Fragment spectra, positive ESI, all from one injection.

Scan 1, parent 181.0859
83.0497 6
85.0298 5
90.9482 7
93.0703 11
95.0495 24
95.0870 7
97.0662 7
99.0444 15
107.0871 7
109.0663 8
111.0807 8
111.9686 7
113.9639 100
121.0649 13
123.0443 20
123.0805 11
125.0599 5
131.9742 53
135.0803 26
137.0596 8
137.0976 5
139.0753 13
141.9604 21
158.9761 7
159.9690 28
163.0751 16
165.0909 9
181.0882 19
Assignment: Ion formula probably C10H13O3+. Much of the strong signal is not assigned to this ion. tR 0.7 min.

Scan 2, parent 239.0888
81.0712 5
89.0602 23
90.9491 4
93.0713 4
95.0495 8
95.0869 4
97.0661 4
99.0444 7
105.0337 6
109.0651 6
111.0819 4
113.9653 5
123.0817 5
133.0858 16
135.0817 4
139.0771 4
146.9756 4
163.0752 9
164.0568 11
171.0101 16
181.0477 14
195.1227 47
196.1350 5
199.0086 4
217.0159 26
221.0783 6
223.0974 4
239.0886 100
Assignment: Ion formula C10H16NaO5+; adduct and structure open. A better scan would help confirm this. tR 0.7 min.

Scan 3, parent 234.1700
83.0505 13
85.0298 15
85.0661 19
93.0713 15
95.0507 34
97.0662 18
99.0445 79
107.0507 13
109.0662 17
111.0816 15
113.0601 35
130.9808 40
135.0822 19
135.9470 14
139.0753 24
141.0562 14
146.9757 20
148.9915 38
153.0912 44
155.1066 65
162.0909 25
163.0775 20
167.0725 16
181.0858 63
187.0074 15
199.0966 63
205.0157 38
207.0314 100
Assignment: Likely formula C11H20O4 ([M+NH4]+, ion C11H24NO4+). Much of the strong signal is not assigned to this ion. tR 0.7 min.

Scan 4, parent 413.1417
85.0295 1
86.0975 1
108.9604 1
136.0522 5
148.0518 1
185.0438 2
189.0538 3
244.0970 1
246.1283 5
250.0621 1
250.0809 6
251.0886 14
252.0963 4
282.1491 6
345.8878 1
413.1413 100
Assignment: [M+Na]+ of C17H26O10; a weak lead is COc1cc(CC(O)CO)cc(OC)c1OC1OC(CO)C(O)C(O)C1O or something close to it. tR 0.7 min.
Structure candidates for C17H26O10 [M+Na]+, most likely first: COc1cc(CC(O)CO)cc(OC)c1OC1OC(CO)C(O)C(O)C1O (66%) | none of these (34%)
Fragment ions: 136.0522 = C8H8O2+• | 185.0438 = C8H9O5+ | 189.0538 = C11H9O3+ | 250.0809 = C11H15NaO5+• | 251.0886 = C11H16NaO5+ | 413.1413 = C17H26NaO10+ precursor

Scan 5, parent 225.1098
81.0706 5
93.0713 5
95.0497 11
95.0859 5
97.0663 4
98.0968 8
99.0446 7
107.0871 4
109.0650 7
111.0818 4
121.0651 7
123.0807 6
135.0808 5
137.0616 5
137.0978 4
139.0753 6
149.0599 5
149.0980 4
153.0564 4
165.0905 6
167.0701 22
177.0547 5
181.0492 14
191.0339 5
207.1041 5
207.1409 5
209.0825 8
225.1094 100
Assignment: Likely formula C10H18O4 ([M+Na]+, ion C10H18NaO4+). tR 0.7 min.

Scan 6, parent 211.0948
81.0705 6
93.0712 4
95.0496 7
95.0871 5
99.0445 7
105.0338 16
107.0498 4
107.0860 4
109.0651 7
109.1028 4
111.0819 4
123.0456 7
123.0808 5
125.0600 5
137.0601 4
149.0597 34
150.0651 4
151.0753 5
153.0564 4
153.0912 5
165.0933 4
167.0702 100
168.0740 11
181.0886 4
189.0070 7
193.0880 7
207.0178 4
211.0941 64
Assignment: Ion formula probably C9H16NaO4+. The call may need more than this one scan. tR 0.7 min.

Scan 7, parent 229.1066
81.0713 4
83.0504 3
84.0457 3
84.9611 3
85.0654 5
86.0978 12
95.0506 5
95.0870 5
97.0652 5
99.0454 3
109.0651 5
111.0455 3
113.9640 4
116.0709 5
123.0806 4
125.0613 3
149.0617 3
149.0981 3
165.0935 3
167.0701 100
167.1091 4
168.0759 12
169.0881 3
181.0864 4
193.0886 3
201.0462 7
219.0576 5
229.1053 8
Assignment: Low-mass fragments fit 85.0654 C5H9O+. tR 0.7 min.

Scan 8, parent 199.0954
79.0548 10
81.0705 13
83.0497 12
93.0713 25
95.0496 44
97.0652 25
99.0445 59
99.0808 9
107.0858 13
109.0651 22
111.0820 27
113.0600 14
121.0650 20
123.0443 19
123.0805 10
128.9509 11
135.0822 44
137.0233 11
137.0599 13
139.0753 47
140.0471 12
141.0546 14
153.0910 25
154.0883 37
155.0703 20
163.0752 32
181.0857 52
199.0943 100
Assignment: Neutral losses: H2O to 181.0857, 2 H2O to 163.0752, C2H4O2 to 139.0753. Low-mass fragments fit 155.0703 C8H11O3+, 141.0546 C7H9O3+, 137.0599 C8H9O2+, 123.0443 C7H7O2+, 121.0650 C8H9O+, 113.0600 C6H9O2+, 109.0651 C7H9O+, 107.0858 C8H11+, 99.0808 C6H11O+, 99.0445 C5H7O2+, 97.0652 C6H9O+, 95.0496 C6H7O+, 83.0497 C5H7O+, 79.0548 C6H7+. tR 0.7 min.

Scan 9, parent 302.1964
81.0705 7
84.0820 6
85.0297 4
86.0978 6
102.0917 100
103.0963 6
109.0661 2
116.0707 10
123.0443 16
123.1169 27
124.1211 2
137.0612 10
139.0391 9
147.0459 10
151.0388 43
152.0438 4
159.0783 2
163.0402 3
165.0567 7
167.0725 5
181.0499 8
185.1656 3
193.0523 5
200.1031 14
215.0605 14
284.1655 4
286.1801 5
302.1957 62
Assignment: [M+H]+ of C15H27NO5; best candidate, uncertain: CC1(C)CC(OC(=O)CCC(=O)O)CC(C)(C)N1CCO. tR 0.7 min.
Structure candidates for C15H27NO5 [M+H]+, most likely first: CC1(C)CC(OC(=O)CCC(=O)O)CC(C)(C)N1CCO (69%) | none of these (31%)
Fragment ions: 81.0705 = C6H9+ | 102.0917 = C5H12NO+ | 116.0707 = C5H10NO2+ | 123.0443 = C7H7O2+ | 123.1169 = C9H15+ | 139.0391 = C7H7O3+ | 151.0388 = C8H7O3+ | 302.1957 = C15H28NO5+ precursor

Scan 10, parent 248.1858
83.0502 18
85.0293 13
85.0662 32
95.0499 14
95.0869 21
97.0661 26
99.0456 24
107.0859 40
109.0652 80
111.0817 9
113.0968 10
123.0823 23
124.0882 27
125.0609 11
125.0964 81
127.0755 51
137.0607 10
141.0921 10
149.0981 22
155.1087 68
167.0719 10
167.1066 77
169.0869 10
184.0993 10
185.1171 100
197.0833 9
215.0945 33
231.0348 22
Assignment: Likely formula C12H22O4 ([M+NH4]+, ion C12H26NO4+). tR 0.7 min.
Fragment ions: 85.0293 = C4H5O2+ | 95.0499 = C6H7O+ | 107.0859 = C8H11+ | 109.0652 = C7H9O+ | 113.0968 = C7H13O+ | 127.0755 = C7H11O2+ | 167.1066 = C10H15O2+ loss of C2H11NO2 | 185.1171 = C10H17O3+ loss of C2H9NO

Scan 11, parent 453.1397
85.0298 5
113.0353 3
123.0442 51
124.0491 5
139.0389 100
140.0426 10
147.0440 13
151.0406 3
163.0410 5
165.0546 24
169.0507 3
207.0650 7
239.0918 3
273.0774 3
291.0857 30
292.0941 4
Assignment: [M+H]+ of C21H24O11; a weak lead is Catechin 7-O-glucopyranoside, OCC1OC(Oc2cc(O)c3c(c2)OC(c2ccc(O)c(O)c2)C(O)C3)C(O)C(O)C1O or something close to it. Class: Flavonoids. tR 0.7 min.
Structure candidates for C21H24O11 [M+H]+, most likely first: Catechin 7-O-glucopyranoside, OCC1OC(Oc2cc(O)c3c(c2)OC(c2ccc(O)c(O)c2)C(O)C3)C(O)C(O)C1O (50%) | Catechin-5-O-glucoside, OCC1OC(Oc2cc(O)cc3c2CC(O)C(c2ccc(O)c(O)c2)O3)C(O)C(O)C1O (17%) | Catechin 4'-O-glucopyranoside, OCC1OC(Oc2ccc(C3Oc4cc(O)cc(O)c4CC3O)cc2O)C(O)C(O)C1O (7%) | Catechin 3'-glucoside, OCC1OC(Oc2cc(C3Oc4cc(O)cc(O)c4CC3O)ccc2O)C(O)C(O)C1O (5%) | none of these (21%)
Fragment ions: 123.0442 = C7H7O2+ | 139.0389 = C7H7O3+ | 147.0440 = C9H7O2+ | 165.0546 = C9H9O3+ | 207.0650 = C11H11O4+ | 291.0857 = C15H15O6+

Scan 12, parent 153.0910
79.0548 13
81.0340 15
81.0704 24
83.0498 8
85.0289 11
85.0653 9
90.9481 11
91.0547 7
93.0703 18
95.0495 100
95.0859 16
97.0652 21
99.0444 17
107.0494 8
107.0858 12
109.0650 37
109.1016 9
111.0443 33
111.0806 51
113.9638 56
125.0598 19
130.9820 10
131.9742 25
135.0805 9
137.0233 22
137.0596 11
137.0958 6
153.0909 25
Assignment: Likely formula C9H12O2 ([M+H]+, ion C9H13O2+). tR 0.7 min.
Fragment ions: 79.0548 = C6H7+ loss of C3H6O2 | 81.0340 = C5H5O+ loss of C4H8O | 81.0704 = C6H9+ loss of C3H4O2 | 83.0498 = C5H7O+ loss of C4H6O | 85.0289 = C4H5O2+ loss of C5H8 | 85.0653 = C5H9O+ loss of C4H4O | 91.0547 = C7H7+ loss of C2H6O2 | 93.0703 = C7H9+ loss of C2H4O2 | 95.0495 = C6H7O+ loss of C3H6O | 95.0859 = C7H11+ loss of C2H2O2 | 97.0652 = C6H9O+ loss of C3H4O | 99.0444 = C5H7O2+ loss of C4H6 | 107.0494 = C7H7O+ loss of C2H6O | 107.0858 = C8H11+ loss of CH2O2 | 109.0650 = C7H9O+ loss of C2H4O | 109.1016 = C8H13+ loss of CO2 | 111.0443 = C6H7O2+ loss of C3H6 | 111.0806 = C7H11O+ loss of C2H2O | 125.0598 = C7H9O2+ loss of C2H4 | 137.0596 = C8H9O2+ loss of CH4

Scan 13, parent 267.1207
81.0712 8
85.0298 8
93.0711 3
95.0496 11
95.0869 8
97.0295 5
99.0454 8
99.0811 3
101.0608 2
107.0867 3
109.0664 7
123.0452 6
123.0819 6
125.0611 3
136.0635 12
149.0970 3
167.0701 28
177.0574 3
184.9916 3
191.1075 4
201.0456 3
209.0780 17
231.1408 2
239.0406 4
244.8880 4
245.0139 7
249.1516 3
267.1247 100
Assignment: Low-mass fragments fit 95.0496 C6H7O+. tR 0.7 min.

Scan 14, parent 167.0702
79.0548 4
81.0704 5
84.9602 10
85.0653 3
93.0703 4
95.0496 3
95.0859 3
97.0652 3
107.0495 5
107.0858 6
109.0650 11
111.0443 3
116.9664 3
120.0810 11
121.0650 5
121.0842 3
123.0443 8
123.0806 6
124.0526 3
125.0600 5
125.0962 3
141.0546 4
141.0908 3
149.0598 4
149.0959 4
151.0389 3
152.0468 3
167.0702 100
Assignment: Neutral losses: C2H2O to 125.0600, CH2O2 to 121.0650, C2H4O2 to 107.0495, C3H2O3 to 81.0704. Low-mass fragments fit 141.0546 C7H9O3+, 125.0600 C7H9O2+, 123.0443 C7H7O2+, 121.0650 C8H9O+, 111.0443 C6H7O2+, 109.0650 C7H9O+, 107.0858 C8H11+, 107.0495 C7H7O+, 97.0652 C6H9O+, 95.0859 C7H11+, 95.0496 C6H7O+, 93.0703 C7H9+, 85.0653 C5H9O+, 81.0704 C6H9+, 79.0548 C6H7+. tR 0.7 min.

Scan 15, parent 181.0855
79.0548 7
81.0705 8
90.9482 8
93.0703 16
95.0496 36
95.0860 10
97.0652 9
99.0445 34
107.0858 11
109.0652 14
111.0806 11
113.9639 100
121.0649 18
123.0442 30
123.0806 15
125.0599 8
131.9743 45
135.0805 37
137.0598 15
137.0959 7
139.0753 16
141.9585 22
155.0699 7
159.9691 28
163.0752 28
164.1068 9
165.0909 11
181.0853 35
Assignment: Ion formula probably C10H13O3+. tR 0.7 min.
Fragment ions: 79.0548 = C6H7+ | 81.0705 = C6H9+ | 93.0703 = C7H9+ loss of C3H4O3 | 95.0496 = C6H7O+ loss of C4H6O2 | 95.0860 = C7H11+ loss of C3H2O3 | 97.0652 = C6H9O+ loss of C4H4O2 | 99.0445 = C5H7O2+ loss of C5H6O | 107.0858 = C8H11+ loss of C2H2O3 | 109.0652 = C7H9O+ loss of C3H4O2 | 111.0806 = C7H11O+ loss of C3H2O2 | 121.0649 = C8H9O+ loss of C2H4O2 | 123.0442 = C7H7O2+ loss of C3H6O | 125.0599 = C7H9O2+ loss of C3H4O | 137.0598 = C8H9O2+ loss of C2H4O | 137.0959 = C9H13O+ loss of CO2 | 139.0753 = C8H11O2+ loss of C2H2O | 155.0699 = C8H11O3+ loss of C2H2 | 163.0752 = C10H11O2+ loss of H2O | 181.0853 = C10H13O3+ precursor

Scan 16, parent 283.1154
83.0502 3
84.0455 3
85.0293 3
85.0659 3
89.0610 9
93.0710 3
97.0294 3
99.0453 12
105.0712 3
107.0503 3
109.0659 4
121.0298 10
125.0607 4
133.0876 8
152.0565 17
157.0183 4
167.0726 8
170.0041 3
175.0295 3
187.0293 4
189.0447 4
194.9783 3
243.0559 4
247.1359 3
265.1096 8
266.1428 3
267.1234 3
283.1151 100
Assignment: Ion formula probably C12H20NaO6+. The call may need more than this one scan. tR 0.8 min.

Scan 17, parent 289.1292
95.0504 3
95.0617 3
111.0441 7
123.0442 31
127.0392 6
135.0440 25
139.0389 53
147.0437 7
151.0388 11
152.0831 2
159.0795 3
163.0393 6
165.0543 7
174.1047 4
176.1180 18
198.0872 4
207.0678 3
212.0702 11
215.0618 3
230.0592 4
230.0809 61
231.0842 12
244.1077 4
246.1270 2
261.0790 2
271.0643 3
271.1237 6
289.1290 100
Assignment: Likely formula C14H16N4O3 ([M+H]+, ion C14H17N4O3+). tR 0.8 min.
Fragment ions: 111.0441 = C6H7O2+ | 123.0442 = C7H7O2+ | 127.0392 = C6H7O3+ | 135.0440 = C8H7O2+ | 139.0389 = C7H7O3+ | 147.0437 = C9H7O2+ | 151.0388 = C8H7O3+ | 163.0393 = C9H7O3+ | 165.0543 = C9H9O3+ | 176.1180 = C10H14N3+ | 198.0872 = C8H12N3O3+ loss of C6H5N | 212.0702 = C13H10NO2+ loss of CH7N3O | 230.0809 = C13H12NO3+ loss of CH5N3 | 244.1077 = C13H14N3O2+ loss of CH3NO | 289.1290 = C14H17N4O3+ precursor

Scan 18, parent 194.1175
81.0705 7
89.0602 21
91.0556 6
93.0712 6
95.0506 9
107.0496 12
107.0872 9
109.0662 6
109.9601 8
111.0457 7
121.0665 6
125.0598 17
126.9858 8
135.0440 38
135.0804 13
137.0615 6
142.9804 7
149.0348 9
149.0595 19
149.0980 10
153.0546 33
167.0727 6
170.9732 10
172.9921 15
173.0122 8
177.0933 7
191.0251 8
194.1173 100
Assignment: Ion formula C11H16NO2+; adduct and structure open. tR 0.8 min.

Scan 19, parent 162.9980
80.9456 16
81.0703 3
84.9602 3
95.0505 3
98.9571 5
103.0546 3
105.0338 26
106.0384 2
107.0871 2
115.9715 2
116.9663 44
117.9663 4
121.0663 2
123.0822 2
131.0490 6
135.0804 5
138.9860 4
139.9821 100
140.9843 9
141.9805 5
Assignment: Reads as inorganic or metal-containing ion. tR 0.8 min.

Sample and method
Species named by the depositors: Bike
Mass spectrometer: Q Exactive
Study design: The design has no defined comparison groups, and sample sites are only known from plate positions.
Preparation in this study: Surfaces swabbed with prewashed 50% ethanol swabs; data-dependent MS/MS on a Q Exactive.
Run details: extract: 50% ethanol swab; material: swab of bike, helmet or lock surface; setting: bike and helmet surfaces
Dataset: Wide MS Course Human Habitat Group 1
